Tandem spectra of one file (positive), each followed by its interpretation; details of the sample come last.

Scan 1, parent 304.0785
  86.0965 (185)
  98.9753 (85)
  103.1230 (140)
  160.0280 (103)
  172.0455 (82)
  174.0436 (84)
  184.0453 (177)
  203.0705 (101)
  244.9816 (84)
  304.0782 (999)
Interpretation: Small ions: 103.1230 C5H15N2+, 86.0965 C5H12N+. No confident formula. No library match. RT 18 s.

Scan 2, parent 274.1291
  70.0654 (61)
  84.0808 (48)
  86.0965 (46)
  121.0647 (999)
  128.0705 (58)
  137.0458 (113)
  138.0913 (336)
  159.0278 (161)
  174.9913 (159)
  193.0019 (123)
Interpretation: Small ions: 138.0913 C8H12NO+, 137.0458 C5H5N4O+, 121.0647 C8H9O+, 70.0654 C4H8N+. Formula candidates: C13H24NOS2+ 0.24; C12H20NO6+ 0.08. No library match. RT 23 s.

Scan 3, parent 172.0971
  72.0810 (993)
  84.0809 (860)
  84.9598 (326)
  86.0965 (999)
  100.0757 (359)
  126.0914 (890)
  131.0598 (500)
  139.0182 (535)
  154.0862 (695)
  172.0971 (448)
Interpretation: C8H14NO3+; most likely C8H13NO3 as [M+H]+. No structure assigned. RT 38 s.
Peak formulas, by exact mass: 172.0971: precursor | 154.0862: C8H12NO2+ (loss of H2O) | 126.0914: C7H12NO+ (loss of CH2O2) | 100.0757: C5H10NO+ (loss of C3H4O2) | 86.0965: C5H12N+ (loss of C3H2O3) | 84.0809: C5H10N+ (loss of C3H4O3) | 72.0810: C4H10N+

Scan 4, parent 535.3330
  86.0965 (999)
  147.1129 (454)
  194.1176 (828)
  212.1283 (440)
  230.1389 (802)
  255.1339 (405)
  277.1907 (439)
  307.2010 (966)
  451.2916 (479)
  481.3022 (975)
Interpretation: Tentative composition C24H47N4O9+. RT 40 s.
Peak formulas, by exact mass: 481.3022: C24H41N4O6+ (loss of 3 H2O) | 277.1907: C16H25N2O2+ | 255.1339: C12H19N2O4+ | 230.1389: C11H20NO4+ | 212.1283: C11H18NO3+ | 194.1176: C11H16NO2+ | 147.1129: C6H15N2O2+ | 86.0965: C5H12N+

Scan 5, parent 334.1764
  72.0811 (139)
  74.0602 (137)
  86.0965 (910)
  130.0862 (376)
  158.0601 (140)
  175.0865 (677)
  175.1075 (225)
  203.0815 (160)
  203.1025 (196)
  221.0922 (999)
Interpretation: Tentative composition C17H24N3O4+. A better scan would help confirm this. RT 42 s.
Candidates for C17H23N3O4 [M+H]+, with the chance of each: 0.09 CC(C)CC(NC(=O)C(N)CC1C(=O)Nc2ccccc21)C(=O)O | 0.05 CC(C)CC(N)C(=O)NC(CC1C(=O)Nc2ccccc21)C(=O)O (in silico) | 0.86 not listed
Peak formulas, by exact mass: 221.0922: C11H13N2O3+ | 203.1025: C8H15N2O4+ | 203.0815: C11H11N2O2+ | 175.1075: C7H15N2O3+ | 175.0865: C10H11N2O+ | 158.0601: C10H8NO+ | 130.0862: C6H12NO2+ | 86.0965: C5H12N+ | 74.0602: C3H8NO+ | 72.0811: C4H10N+

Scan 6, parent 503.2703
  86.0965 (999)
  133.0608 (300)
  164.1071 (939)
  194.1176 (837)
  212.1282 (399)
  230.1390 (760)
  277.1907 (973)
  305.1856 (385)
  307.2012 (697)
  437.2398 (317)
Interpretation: Small ions: 164.1071 C10H14NO+, 86.0965 C5H12N+. Formula candidates: C22H39N4O9+ 0.15. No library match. RT 44 s.

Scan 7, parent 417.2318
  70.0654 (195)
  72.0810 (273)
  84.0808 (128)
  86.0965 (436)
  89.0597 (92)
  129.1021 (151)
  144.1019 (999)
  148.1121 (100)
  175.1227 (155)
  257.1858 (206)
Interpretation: Tentative composition C18H33N4O7+. A better scan would help confirm this. RT 52 s.
Peak formulas, by exact mass: 257.1858: C13H25N2O3+ | 175.1227: C11H15N2+ | 148.1121: C10H14N+ | 144.1019: C7H14NO2+ | 129.1021: C6H13N2O+ | 89.0597: C4H9O2+ | 86.0965: C5H12N+ | 84.0808: C5H10N+ | 72.0810: C4H10N+ | 70.0654: C4H8N+

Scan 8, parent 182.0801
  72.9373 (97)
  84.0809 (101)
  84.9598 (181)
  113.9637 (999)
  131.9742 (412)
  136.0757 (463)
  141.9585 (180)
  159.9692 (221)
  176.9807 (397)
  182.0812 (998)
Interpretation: Tentative composition C9H12NO3+. A better scan would help confirm this. Some main peaks are unassigned, so the spectrum may be mixed. RT 54 s.

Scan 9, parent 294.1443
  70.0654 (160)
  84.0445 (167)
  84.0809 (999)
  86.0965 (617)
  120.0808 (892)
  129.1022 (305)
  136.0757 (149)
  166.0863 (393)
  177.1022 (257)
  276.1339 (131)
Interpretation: [M+H]+ of C14H19N3O4; a weak lead is Gln-Phe, NC(=O)CCC(N)C(=O)NC(Cc1ccccc1)C(=O)O or something close to it. RT 54 s.
Candidates for C14H19N3O4 [M+H]+, with the chance of each: 0.42 Gln-Phe, NC(=O)CCC(N)C(=O)NC(Cc1ccccc1)C(=O)O | 0.03 Phe-Gln, NC(=O)CCC(NC(=O)C(N)Cc1ccccc1)C(=O)O | 0.55 not listed
Peak formulas, by exact mass: 276.1339: C14H18N3O3+ (loss of H2O) | 177.1022: C10H13N2O+ | 166.0863: C9H12NO2+ | 136.0757: C8H10NO+ | 129.1022: C6H13N2O+ | 120.0808: C8H10N+ | 86.0965: C5H12N+ | 84.0809: C5H10N+ | 84.0445: C4H6NO+ | 70.0654: C4H8N+

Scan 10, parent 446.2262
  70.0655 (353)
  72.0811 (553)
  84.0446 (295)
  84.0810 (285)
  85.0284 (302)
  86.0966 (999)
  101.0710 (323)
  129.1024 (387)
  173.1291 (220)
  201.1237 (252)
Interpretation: Small ions: 129.1024 C6H13N2O+, 101.0710 C4H9N2O+, 86.0966 C5H12N+, 85.0284 C4H5O2+, 84.0810 C5H10N+, 84.0446 C4H6NO+, 72.0811 C4H10N+, 70.0655 C4H8N+. No confident formula. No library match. RT 58 s.

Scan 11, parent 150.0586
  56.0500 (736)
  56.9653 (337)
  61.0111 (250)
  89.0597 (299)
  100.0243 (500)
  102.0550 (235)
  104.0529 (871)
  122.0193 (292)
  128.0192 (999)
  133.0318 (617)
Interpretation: Composition C5H12NO2S+; not identified further. RT 60 s.

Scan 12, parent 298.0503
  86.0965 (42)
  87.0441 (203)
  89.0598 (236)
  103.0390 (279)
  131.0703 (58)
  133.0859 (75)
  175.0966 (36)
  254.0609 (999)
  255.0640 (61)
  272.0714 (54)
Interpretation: Precursor loses CO2 to 254.0609. Small ions: 103.0390 C4H7O3+, 89.0598 C4H9O2+, 87.0441 C4H7O2+. No confident formula. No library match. RT 65 s.

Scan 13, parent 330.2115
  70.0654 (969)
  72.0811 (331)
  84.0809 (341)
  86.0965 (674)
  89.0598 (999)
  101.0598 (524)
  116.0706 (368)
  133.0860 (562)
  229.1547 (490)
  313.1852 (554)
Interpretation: Tentative composition C13H32NO8+. RT 67 s.
Peak formulas, by exact mass: 313.1852: C13H29O8+ (loss of NH3) | 101.0598: C5H9O2+ | 89.0598: C4H9O2+

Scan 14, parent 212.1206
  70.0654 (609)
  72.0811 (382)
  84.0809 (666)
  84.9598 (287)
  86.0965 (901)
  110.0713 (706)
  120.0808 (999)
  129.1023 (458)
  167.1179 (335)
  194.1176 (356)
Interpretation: Small ions: 120.0808 C8H10N+, 110.0713 C5H8N3+, 86.0965 C5H12N+, 84.0809 C5H10N+, 72.0811 C4H10N+, 70.0654 C4H8N+. No confident formula. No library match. RT 68 s.

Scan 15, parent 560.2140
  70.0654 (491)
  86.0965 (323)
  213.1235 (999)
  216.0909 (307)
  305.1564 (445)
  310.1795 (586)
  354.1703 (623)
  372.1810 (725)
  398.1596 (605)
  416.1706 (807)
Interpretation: Precursor loses C6H10O5 to 398.1596. Small ions: 86.0965 C5H12N+, 70.0654 C4H8N+. No confident formula. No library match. RT 69 s.

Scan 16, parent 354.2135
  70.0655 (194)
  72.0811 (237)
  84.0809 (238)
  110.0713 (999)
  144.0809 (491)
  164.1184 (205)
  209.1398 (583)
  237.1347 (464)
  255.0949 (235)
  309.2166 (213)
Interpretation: C16H28N5O4+; most likely C16H27N5O4 as [M+H]+. No structure assigned. Class: Polypeptides. RT 70 s.
Candidates for C16H27N5O4 [M+H]+, with the chance of each: 0.30 CC(C)C(NC(=O)C(NC(=O)C(N)Cc1cnc[nH]1)C(C)C)C(=O)O | 0.70 not listed
Peak formulas, by exact mass: 309.2166: C15H27N5O2+• | 255.0949: C9H13N5O4+• | 237.1347: C11H17N4O2+ | 209.1398: C10H17N4O+ | 164.1184: C9H14N3+ | 144.0809: C10H10N+ | 110.0713: C5H8N3+ | 84.0809: C5H10N+ | 72.0811: C4H10N+ | 70.0655: C4H8N+

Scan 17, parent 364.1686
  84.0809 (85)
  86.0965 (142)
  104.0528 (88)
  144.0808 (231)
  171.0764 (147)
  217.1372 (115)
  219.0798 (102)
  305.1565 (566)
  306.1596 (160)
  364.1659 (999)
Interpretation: Formula candidates: C18H26N3O3S+ 0.53. The first would be C18H25N3O3S as [M+H]+. Under C18H26N3O3S+: main product ions: 217.1372 C10H21N2OS+, 171.0764 C7H11N2O3+, 144.0808 C10H10N+, 104.0528 C4H10NS+, 86.0965 C5H12N+, 84.0809 C5H10N+. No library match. RT 71 s.

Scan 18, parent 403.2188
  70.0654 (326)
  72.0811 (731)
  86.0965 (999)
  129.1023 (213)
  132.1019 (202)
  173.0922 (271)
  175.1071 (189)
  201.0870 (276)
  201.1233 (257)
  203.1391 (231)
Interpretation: C17H31N4O7+; most likely C17H30N4O7 as [M+H]+. No structure assigned. RT 72 s.
Peak formulas, by exact mass: 203.1391: C9H19N2O3+ | 201.1233: C9H17N2O3+ | 201.0870: C8H13N2O4+ | 175.1071: C7H15N2O3+ | 173.0922: C7H13N2O3+ | 132.1019: C6H14NO2+ | 129.1023: C6H13N2O+ | 86.0965: C5H12N+ | 72.0811: C4H10N+ | 70.0654: C4H8N+

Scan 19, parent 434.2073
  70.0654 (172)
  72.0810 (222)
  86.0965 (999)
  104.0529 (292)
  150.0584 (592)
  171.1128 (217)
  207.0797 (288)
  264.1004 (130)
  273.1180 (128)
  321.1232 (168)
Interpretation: Tentative composition C17H32N5O6S+. RT 74 s.
Peak formulas, by exact mass: 321.1232: C11H21N4O5S+ | 264.1004: C9H18N3O4S+ | 171.1128: C8H15N2O2+ | 150.0584: C5H12NO2S+ | 104.0529: C4H10NS+ | 86.0965: C5H12N+ | 72.0810: C4H10N+ | 70.0654: C4H8N+

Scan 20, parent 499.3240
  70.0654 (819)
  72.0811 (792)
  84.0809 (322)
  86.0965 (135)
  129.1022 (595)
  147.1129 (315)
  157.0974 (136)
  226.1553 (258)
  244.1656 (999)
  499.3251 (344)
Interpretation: Tentative composition C23H43N6O6+. RT 75 s.
Peak formulas, by exact mass: 499.3251: precursor | 244.1656: C11H22N3O3+ | 226.1553: C11H20N3O2+ | 157.0974: C7H13N2O2+ | 147.1129: C6H15N2O2+ | 129.1022: C6H13N2O+ | 86.0965: C5H12N+ | 84.0809: C5H10N+ | 72.0811: C4H10N+ | 70.0654: C4H8N+

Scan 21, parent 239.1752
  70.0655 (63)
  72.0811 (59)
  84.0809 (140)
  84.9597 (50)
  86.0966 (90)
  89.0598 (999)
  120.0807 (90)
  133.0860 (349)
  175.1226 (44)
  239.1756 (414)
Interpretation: Tentative composition C13H23N2O2+. RT 79 s.
Peak formulas, by exact mass: 239.1756: precursor | 175.1226: C11H15N2+ (loss of C2H8O2) | 120.0807: C8H10N+ | 86.0966: C5H12N+ | 84.0809: C5H10N+ | 72.0811: C4H10N+ | 70.0655: C4H8N+

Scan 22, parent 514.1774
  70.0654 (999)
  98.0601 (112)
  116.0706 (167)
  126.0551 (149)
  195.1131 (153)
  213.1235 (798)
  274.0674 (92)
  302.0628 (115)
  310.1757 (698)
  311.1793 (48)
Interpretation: C21H32N5O6S2+; most likely C21H31N5O6S2 as [M+H]+. No structure assigned. RT 80 s.
Candidates for C21H31N5O6S2 [M+H]+, with the chance of each: 0.15 NC1CSSCC(C(=O)N2CCCC2C(=O)N2CCCC2C(=O)N2CCCC2C(=O)O)NC1=O (in silico) | 0.85 not listed
Peak formulas, by exact mass: 310.1757: C15H24N3O4+ | 213.1235: C10H17N2O3+ | 195.1131: C10H15N2O2+ | 126.0551: C6H8NO2+ | 116.0706: C5H10NO2+ | 98.0601: C5H8NO+ | 70.0654: C4H8N+

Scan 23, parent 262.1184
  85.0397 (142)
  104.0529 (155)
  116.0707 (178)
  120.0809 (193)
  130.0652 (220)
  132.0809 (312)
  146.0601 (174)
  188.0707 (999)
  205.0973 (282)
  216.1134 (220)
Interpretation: [M+H]+ of C13H15N3O3; a weak lead is Glycyl-tryptophan, NCC(=O)NC(Cc1c[nH]c2ccccc12)C(=O)O or something close to it. Class: Carboxylic acids and derivatives. RT 82 s.
Candidates for C13H15N3O3 [M+H]+, with the chance of each: 0.65 Glycyl-tryptophan, NCC(=O)NC(Cc1c[nH]c2ccccc12)C(=O)O | 0.35 not listed
Peak formulas, by exact mass: 216.1134: C12H14N3O+ (loss of CH2O2) | 205.0973: C11H13N2O2+ (loss of C2H3NO) | 188.0707: C11H10NO2+ (loss of C2H6N2O) | 146.0601: C9H8NO+ | 132.0809: C9H10N+ | 130.0652: C9H8N+ | 120.0809: C8H10N+ | 116.0707: C5H10NO2+ | 85.0397: C3H5N2O+

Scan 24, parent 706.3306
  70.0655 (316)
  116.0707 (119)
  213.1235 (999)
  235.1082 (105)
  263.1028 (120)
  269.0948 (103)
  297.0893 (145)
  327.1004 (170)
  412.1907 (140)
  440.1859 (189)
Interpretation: Small ions: 116.0707 C5H10NO2+, 70.0655 C4H8N+. No confident formula. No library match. RT 82 s.

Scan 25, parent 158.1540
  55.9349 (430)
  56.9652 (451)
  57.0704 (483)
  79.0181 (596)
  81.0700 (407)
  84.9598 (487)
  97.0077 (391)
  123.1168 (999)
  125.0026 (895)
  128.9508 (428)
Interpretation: Tentative composition C9H20NO+. Some main peaks are unassigned, so the spectrum may be mixed. RT 84 s.

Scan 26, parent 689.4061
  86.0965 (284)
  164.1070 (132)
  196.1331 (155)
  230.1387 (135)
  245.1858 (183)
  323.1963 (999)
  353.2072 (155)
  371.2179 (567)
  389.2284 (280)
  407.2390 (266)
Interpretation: Small ions: 164.1070 C10H14NO+, 86.0965 C5H12N+. No confident formula. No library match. RT 91 s.

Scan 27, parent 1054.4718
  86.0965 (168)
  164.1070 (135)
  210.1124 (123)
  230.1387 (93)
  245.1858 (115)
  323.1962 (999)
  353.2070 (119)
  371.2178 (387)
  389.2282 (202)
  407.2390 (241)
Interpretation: Small ions: 164.1070 C10H14NO+, 86.0965 C5H12N+. No confident formula. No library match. RT 110 s.

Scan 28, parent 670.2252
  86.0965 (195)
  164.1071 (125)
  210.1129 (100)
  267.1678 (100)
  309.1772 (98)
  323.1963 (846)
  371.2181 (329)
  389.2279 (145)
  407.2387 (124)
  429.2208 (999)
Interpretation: Small ions: 164.1071 C10H14NO+, 86.0965 C5H12N+. No confident formula. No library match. RT 115 s.

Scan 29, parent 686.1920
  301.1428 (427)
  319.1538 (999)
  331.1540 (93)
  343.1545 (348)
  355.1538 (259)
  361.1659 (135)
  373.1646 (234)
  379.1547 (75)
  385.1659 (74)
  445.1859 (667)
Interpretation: No confident formula. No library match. RT 116 s.

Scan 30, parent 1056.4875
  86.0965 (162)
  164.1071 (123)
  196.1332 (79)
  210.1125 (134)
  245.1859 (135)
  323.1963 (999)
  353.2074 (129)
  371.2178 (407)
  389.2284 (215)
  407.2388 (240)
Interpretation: Small ions: 164.1071 C10H14NO+, 86.0965 C5H12N+. No confident formula. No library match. RT 124 s.

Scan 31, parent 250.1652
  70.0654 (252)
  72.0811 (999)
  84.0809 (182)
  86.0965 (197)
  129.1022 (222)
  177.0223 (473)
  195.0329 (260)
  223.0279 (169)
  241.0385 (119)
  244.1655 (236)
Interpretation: Small ions: 129.1022 C6H13N2O+, 86.0965 C5H12N+, 84.0809 C5H10N+, 72.0811 C4H10N+, 70.0654 C4H8N+. No confident formula. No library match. RT 126 s.

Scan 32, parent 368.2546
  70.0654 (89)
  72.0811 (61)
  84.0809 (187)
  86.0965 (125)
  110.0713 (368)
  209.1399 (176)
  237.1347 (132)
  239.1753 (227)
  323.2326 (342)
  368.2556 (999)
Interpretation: Tentative composition C19H34N3O4+. RT 140 s.
Peak formulas, by exact mass: 368.2556: precursor | 323.2326: C18H31N2O3+ (loss of CH3NO) | 239.1753: C13H23N2O2+ | 110.0713: C5H8N3+ | 86.0965: C5H12N+ | 84.0809: C5H10N+ | 72.0811: C4H10N+ | 70.0654: C4H8N+

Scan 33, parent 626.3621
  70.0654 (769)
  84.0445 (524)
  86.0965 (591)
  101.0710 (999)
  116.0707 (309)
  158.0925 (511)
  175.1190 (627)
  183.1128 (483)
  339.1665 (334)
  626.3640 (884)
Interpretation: Small ions: 116.0707 C5H10NO2+, 101.0710 C4H9N2O+, 86.0965 C5H12N+, 84.0445 C4H6NO+, 70.0654 C4H8N+. No confident formula. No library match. RT 153 s.

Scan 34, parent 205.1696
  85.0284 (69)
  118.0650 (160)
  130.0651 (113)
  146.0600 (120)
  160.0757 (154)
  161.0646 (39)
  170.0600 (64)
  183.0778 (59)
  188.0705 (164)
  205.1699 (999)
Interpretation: Small ions: 118.0650 C8H8N+. No confident formula. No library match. RT 156 s.

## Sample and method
Sample origin: Homo sapiens
Mass spectrometer: Q Exactive
Study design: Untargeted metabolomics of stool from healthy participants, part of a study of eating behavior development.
Method: C18 RP-UHPLC, Q Exactive, positive mode
Clinical group: healthy
Material: stool
Extract: ethanol-water (9:1)
Data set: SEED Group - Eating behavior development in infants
